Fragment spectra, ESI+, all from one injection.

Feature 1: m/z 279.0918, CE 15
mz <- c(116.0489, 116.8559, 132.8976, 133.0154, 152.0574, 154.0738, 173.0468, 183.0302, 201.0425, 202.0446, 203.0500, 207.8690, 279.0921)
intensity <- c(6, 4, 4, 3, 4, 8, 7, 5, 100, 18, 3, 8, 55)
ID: Composition C18H16OP+; not identified further. A better scan would help confirm this. Much of the strong signal is not assigned to this ion. RT = 0.4 min

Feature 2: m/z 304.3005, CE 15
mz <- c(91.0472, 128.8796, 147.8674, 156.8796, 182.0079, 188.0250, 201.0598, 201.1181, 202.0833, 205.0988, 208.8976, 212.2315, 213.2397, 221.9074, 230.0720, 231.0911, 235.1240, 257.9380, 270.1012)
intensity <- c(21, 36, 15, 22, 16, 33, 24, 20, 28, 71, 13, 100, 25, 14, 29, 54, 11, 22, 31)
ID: Composition C21H38N+; not identified further. A better scan would help confirm this. Much of the strong signal is not assigned to this ion. RT = 10.7 min

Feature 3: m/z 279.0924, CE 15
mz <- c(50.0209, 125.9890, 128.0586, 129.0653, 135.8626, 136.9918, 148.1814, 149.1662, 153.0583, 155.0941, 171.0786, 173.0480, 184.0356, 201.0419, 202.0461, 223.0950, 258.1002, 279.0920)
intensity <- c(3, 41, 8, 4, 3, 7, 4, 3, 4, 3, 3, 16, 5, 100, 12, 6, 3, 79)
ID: Composition C18H16OP+; not identified further. Much of the strong signal is not assigned to this ion. RT = 9.1 min

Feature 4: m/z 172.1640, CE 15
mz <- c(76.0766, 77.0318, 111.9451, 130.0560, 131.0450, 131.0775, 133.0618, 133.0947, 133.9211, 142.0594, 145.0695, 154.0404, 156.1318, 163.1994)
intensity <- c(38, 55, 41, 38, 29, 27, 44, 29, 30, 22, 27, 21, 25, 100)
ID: Not annotated. RT = 10.1 min

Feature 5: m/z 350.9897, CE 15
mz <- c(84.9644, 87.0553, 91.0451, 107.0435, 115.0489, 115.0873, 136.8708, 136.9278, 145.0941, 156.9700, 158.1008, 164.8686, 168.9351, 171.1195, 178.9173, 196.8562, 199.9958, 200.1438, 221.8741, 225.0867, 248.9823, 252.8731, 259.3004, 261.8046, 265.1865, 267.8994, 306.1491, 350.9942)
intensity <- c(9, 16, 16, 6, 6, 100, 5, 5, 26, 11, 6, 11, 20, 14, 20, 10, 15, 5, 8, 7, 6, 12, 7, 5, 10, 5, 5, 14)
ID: Unknown. RT = 10.5 min

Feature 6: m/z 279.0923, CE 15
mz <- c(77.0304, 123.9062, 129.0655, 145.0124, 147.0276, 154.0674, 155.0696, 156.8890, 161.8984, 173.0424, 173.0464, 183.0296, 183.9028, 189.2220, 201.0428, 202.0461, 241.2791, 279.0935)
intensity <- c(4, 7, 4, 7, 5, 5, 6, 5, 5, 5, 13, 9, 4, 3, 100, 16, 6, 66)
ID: Composition C18H16OP+; not identified further. A better scan would help confirm this. Much of the strong signal is not assigned to this ion. RT = 5.5 min

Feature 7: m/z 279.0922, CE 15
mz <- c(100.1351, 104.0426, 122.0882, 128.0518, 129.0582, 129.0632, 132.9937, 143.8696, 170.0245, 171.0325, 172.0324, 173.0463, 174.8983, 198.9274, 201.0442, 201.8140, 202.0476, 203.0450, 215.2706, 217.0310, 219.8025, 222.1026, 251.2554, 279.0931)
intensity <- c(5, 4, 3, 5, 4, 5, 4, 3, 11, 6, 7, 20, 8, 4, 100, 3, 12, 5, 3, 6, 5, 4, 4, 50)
ion <- c(NA, NA, NA, NA, NA, NA, NA, NA, NA, NA, NA, NA, NA, NA, "C12H10OP+ loss of C6H6", NA, NA, NA, NA, NA, NA, NA, NA, "precursor")
ID: [M+H]+ of C18H15OP; best candidate, uncertain: Triphenylphosphine oxide, O=P(c1ccccc1)(c1ccccc1)c1ccccc1. Likely class: Benzene and substituted derivatives. Confidence 0.62. RT = 8.0 min.
Chance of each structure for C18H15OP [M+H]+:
  Triphenylphosphine oxide, O=P(c1ccccc1)(c1ccccc1)c1ccccc1: 62%
  none of these: 38%

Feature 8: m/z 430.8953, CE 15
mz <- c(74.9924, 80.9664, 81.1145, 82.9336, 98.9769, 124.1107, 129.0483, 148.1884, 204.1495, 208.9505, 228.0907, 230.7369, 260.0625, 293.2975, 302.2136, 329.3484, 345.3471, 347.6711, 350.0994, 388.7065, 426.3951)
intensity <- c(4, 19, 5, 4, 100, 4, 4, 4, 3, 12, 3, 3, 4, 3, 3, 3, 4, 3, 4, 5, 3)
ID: Reads as inorganic or metal-containing ion. A better scan would help confirm this. Confidence 0.78. RT = 11.2 min

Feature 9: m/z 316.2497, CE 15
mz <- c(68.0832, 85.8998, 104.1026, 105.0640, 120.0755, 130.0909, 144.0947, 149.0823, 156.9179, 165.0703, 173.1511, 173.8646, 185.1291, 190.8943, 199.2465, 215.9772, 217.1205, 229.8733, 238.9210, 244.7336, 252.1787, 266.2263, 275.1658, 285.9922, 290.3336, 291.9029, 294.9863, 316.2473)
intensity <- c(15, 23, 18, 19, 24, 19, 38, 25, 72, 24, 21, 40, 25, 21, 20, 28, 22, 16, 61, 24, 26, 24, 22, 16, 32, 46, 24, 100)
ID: Not annotated. RT = 10.2 min

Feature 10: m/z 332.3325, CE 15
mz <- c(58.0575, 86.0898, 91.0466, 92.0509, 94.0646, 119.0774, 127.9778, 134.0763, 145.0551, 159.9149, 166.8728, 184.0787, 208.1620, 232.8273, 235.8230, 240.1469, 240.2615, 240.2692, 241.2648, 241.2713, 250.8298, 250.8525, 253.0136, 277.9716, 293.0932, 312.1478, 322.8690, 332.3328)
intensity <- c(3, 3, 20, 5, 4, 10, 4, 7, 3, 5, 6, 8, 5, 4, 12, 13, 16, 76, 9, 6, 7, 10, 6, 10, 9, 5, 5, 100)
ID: Composition C23H42N+; not identified further. A better scan would help confirm this. RT = 11.3 min

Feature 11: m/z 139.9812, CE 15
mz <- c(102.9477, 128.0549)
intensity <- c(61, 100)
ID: Reads as inorganic or metal-containing ion. A better scan would help confirm this. Confidence 0.78. RT = 10.5 min

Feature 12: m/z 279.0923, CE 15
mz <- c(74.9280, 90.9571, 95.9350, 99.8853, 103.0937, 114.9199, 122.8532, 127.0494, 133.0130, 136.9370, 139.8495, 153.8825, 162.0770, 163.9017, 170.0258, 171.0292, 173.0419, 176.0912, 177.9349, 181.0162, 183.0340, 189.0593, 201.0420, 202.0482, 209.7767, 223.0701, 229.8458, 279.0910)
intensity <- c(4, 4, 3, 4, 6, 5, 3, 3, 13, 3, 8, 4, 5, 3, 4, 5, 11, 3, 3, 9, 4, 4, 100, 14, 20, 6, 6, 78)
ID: Best ion formula, uncertain: C18H16OP+. Much of the strong signal is not assigned to this ion. RT = 8.5 min

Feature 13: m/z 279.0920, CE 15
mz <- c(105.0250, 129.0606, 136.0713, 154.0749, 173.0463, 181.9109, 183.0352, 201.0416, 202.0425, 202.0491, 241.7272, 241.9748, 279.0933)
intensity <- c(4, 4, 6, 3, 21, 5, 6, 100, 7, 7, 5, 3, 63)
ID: Composition C18H16OP+; not identified further. A better scan would help confirm this. Much of the strong signal is not assigned to this ion. RT = 9.8 min

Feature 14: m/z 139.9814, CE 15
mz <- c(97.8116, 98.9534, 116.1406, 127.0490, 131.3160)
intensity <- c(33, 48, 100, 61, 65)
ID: Reads as inorganic or metal-containing ion. A better scan would help confirm this. Confidence 0.78. RT = 11.3 min

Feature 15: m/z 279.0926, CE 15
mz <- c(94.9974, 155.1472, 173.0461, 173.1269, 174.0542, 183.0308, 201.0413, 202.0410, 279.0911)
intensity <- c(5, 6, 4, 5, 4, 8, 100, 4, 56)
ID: [M+H]+ of C18H15OP; best candidate, uncertain: Triphenylphosphine oxide, O=P(c1ccccc1)(c1ccccc1)c1ccccc1. Much of the strong signal is not assigned to this ion. RT = 3.2 min

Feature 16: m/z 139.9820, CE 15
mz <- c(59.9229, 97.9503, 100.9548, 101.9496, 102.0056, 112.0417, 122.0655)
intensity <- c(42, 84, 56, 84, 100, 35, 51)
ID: Reads as inorganic or metal-containing ion. A better scan would help confirm this. Confidence 0.78. RT = 9.9 min

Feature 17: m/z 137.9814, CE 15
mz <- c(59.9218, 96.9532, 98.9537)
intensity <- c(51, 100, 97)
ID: Reads as inorganic or metal-containing ion. Confidence 0.80. RT = 0.1 min

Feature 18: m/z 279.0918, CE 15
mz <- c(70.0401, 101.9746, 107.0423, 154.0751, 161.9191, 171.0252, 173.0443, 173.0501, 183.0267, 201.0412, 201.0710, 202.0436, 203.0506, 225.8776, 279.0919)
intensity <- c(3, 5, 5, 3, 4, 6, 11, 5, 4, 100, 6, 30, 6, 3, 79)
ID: Composition C18H16OP+; not identified further. A better scan would help confirm this. Much of the strong signal is not assigned to this ion. RT = 2.1 min

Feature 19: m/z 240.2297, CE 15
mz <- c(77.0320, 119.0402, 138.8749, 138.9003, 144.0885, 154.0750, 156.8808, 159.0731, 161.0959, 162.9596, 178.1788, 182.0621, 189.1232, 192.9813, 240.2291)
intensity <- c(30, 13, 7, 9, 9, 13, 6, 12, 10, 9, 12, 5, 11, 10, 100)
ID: Best ion formula, uncertain: C15H30NO+. May be an in-source fragment. RT = 9.9 min

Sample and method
Mass spectrometer: Waters SYNAPT G2-S
